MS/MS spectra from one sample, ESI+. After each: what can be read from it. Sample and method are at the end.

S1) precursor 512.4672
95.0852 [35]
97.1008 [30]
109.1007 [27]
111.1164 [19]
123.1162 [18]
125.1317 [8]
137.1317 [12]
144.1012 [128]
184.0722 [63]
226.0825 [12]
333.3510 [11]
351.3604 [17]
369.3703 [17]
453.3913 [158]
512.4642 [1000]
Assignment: Low-mass fragments fit 144.1012 C7H14NO2+, 137.1317 C10H17+, 125.1317 C9H17+, 123.1162 C9H15+, 111.1164 C8H15+, 109.1007 C8H13+, 97.1008 C7H13+, 95.0852 C7H11+. Elutes at 2898 s.

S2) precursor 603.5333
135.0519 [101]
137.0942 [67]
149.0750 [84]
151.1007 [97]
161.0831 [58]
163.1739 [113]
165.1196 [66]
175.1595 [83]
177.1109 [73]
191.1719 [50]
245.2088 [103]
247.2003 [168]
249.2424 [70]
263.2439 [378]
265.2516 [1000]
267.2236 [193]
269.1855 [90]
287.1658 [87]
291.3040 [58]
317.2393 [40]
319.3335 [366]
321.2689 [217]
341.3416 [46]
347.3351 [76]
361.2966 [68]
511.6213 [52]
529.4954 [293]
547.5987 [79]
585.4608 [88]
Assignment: Likely formula C39H72O5 ([M+H-H2O]+, ion C39H71O4+). A better scan would help confirm this. Estimated probability 0.70. Elutes at 2903 s.
Peak assignments: 245.2088: C14H29O3+; 265.2516: C18H33O+; 291.3040: C21H39+; 319.3335: C23H43+; 529.4954: C36H65O2+

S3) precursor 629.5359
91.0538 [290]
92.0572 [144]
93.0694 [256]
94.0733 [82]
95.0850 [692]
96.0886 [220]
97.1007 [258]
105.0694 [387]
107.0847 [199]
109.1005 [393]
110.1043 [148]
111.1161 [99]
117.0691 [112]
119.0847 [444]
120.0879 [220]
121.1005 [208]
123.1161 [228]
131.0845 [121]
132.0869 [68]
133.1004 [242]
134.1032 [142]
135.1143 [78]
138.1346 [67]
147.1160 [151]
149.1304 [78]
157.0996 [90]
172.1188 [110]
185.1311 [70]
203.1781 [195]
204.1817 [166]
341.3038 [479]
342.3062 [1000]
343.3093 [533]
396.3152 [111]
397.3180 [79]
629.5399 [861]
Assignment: Low-mass fragments fit 157.0996 C12H13+, 147.1160 C11H15+, 133.1004 C10H13+, 131.0845 C10H11+, 123.1161 C9H15+, 121.1005 C9H13+, 119.0847 C9H11+, 117.0691 C9H9+, 111.1161 C8H15+, 109.1005 C8H13+, 107.0847 C8H11+, 105.0694 C8H9+, 97.1007 C7H13+, 95.0850 C7H11+, 93.0694 C7H9+, 91.0538 C7H7+. Commonly read as 91.0538 (benzyl or tropylium), though other structures fit. Elutes at 2925 s.

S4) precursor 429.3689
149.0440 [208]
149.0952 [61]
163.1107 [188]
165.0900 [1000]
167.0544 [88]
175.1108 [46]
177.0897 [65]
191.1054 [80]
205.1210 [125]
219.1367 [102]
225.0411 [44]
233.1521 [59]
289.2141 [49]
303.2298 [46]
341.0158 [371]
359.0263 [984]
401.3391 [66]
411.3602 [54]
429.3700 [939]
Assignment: Ion formula C29H49O2+; adduct and structure open. Elutes at 2940 s.

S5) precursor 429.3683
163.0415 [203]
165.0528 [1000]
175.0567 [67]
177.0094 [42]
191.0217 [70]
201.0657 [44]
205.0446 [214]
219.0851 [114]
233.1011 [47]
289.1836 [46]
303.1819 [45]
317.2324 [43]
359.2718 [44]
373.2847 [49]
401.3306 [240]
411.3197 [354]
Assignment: Ion formula C29H49O2+; adduct and structure open. A better scan would help confirm this. Some main peaks are unassigned, so the spectrum may be mixed. Elutes at 3013 s.

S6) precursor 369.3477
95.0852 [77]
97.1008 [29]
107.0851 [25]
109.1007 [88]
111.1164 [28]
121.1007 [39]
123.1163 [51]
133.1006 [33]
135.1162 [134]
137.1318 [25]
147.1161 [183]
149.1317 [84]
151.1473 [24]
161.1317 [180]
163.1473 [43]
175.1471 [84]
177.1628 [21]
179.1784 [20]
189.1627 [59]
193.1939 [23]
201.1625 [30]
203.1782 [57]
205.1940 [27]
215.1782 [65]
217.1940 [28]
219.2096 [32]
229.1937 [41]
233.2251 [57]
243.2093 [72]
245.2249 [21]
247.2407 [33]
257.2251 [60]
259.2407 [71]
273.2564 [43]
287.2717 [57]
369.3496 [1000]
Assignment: [M+H-H2O]+ of C27H46O; a weak lead is Cholesterol, CC(C)CCCC(C)C1CCC2C3CC=C4CC(O)CCC4(C)C3CCC12C or something close to it. Likely class: Steroids and steroid derivatives. Estimated probability 0.61. Elutes at 3015 s.
Peak assignments: 95.0852: C7H11+; 97.1008: C7H13+; 107.0851: C8H11+; 109.1007: C8H13+; 111.1164: C8H15+; 121.1007: C9H13+; 123.1163: C9H15+; 133.1006: C10H13+; 135.1162: C10H15+; 137.1318: C10H17+; 147.1161: C11H15+; 149.1317: C11H17+; 151.1473: C11H19+; 161.1317: C12H17+; 163.1473: C12H19+; 175.1471: C13H19+; 177.1628: C13H21+; 179.1784: C13H23+; 189.1627: C14H21+; 193.1939: C14H25+; 201.1625: C15H21+; 203.1782: C15H23+; 205.1940: C15H25+; 215.1782: C16H23+; 217.1940: C16H25+; 219.2096: C16H27+; 229.1937: C17H25+; 233.2251: C17H29+; 243.2093: C18H27+; 245.2249: C18H29+; 247.2407: C18H31+; 257.2251: C19H29+; 259.2407: C19H31+; 273.2564: C20H33+; 287.2717: C21H35+; 369.3496: C27H45+ (precursor)
Chance of each structure for C27H46O [M+H-H2O]+: Cholesterol, CC(C)CCCC(C)C1CCC2C3CC=C4CC(O)CCC4(C)C3CCC12C: 31%; something else: 69%

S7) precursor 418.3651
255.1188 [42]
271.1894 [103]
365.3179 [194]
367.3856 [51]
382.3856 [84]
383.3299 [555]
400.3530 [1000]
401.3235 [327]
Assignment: Likely formula C27H44O2 ([M+NH4]+, ion C27H48NO2+). Elutes at 3037 s.

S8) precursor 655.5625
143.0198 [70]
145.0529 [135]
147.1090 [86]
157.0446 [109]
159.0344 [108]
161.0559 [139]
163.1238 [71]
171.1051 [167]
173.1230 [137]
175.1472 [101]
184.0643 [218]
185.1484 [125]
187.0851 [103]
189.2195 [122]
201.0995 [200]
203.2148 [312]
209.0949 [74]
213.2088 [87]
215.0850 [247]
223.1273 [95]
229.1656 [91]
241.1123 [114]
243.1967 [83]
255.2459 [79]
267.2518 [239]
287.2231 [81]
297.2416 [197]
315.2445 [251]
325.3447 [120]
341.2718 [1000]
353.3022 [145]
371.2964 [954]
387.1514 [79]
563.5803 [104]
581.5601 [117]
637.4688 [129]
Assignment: Ion formula C43H75O4+; adduct and structure open. A better scan would help confirm this. Elutes at 3092 s.

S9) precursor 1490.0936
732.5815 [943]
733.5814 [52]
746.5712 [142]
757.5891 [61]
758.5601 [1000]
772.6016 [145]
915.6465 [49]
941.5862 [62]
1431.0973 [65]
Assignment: Tentative composition C80H160N2NaO16P2+. Another ion of the same compound would help confirm this. Some main peaks are unassigned, so the spectrum may be mixed. Elutes at 3098 s.

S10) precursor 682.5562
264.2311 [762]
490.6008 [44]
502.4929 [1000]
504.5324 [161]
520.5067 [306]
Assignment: Ion formula C40H76NO7+; adduct and structure open. A better scan would help confirm this. Elutes at 3100 s.

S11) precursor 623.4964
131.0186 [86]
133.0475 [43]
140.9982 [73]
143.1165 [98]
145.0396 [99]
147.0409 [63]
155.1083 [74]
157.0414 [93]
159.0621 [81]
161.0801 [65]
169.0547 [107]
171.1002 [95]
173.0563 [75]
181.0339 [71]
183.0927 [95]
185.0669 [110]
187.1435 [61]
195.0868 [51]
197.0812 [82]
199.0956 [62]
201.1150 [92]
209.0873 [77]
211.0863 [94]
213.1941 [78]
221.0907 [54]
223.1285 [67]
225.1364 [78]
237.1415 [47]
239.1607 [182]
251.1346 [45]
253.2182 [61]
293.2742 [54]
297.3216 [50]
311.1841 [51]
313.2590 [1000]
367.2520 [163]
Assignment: Ion formula C41H67O4+; adduct and structure open. A better scan would help confirm this. Some main peaks are unassigned, so the spectrum may be mixed. Elutes at 3137 s.

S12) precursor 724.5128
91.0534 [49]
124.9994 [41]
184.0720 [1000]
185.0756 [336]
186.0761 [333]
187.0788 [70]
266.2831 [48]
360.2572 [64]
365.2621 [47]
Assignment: Tentative composition C41H73NO7P+. The selected precursor is its M+2 isotope peak. Estimated probability 0.65. Elutes at 3158 s.

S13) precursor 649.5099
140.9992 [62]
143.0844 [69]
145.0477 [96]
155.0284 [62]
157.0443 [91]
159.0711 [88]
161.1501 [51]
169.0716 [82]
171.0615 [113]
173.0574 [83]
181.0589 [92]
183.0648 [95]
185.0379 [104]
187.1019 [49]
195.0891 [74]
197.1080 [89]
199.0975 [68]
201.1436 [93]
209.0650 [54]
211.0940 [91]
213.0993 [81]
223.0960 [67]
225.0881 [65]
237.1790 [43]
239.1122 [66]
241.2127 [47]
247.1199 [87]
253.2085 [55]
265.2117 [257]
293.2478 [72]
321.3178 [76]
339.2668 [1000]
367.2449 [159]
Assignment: Tentative composition C38H69N2O6+. Estimated probability 0.53. Elutes at 3172 s.
Peak assignments: 143.0844: C11H11+; 155.0284: C2H7N2O6+; 157.0443: C2H9N2O6+; 181.0589: C8H9N2O3+; 183.0648: C9H11O4+; 223.0960: C12H15O4+; 237.1790: C10H25N2O4+; 265.2117: C12H29N2O4+; 339.2668: C24H35O+; 367.2449: C21H35O5+

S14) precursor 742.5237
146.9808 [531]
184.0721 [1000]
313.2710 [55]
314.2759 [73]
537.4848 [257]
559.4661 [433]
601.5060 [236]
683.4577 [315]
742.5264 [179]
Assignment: Tentative composition C41H75NO8P+. Likely class: Glycerophospholipids. The selected precursor is its M+2 isotope peak. Estimated probability 0.88. Elutes at 3175 s.

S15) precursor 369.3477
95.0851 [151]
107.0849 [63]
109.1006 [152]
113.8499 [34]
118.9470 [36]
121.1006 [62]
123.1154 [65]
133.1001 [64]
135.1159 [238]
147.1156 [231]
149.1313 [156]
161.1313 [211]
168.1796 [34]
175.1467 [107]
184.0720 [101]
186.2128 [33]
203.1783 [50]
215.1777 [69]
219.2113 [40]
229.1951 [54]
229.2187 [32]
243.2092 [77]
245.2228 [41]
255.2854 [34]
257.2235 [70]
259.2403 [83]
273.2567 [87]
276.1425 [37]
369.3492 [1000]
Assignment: Ranked ion formulas (unconfirmed): C27H45+ 0.58. If C27H45+: peaks explained: 273.2567 C20H33+, 259.2403 C19H31+, 243.2092 C18H27+, 215.1777 C16H23+, 203.1783 C15H23+, 175.1467 C13H19+, 161.1313 C12H17+, 149.1313 C11H17+, 147.1156 C11H15+, 135.1159 C10H15+, 133.1001 C10H13+, 123.1154 C9H15+, 121.1006 C9H13+, 109.1006 C8H13+, 107.0849 C8H11+, 95.0851 C7H11+. Elutes at 3189 s.

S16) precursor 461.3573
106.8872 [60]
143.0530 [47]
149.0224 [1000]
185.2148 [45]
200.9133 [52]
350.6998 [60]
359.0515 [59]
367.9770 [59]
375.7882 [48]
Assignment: Ranked ion formulas (unconfirmed): C29H49O4+ 0.08. Elutes at 3189 s.

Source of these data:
Source: Mus musculus
Method: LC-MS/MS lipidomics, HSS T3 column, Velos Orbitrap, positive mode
Material: lung
Strain: C57BL/6J
Dataset: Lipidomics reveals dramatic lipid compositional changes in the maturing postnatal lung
